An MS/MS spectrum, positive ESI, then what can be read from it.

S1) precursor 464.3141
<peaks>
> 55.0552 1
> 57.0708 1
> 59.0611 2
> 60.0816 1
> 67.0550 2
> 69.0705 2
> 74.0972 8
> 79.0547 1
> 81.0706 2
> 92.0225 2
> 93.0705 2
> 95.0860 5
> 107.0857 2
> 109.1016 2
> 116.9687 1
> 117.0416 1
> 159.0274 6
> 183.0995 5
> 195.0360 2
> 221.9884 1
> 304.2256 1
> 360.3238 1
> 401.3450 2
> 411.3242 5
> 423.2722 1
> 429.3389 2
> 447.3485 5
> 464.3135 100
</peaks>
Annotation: Best ion formula, uncertain: C23H47NO6P+. This spectrum alone may not be enough to confirm it. Eluted at 5.6 min.

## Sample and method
Sample origin: Homo sapiens
Mass spectrometer: Q-Exactive MS
Study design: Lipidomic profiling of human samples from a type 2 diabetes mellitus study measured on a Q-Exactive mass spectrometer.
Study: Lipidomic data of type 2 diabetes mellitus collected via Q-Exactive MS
Tags: metabolomics
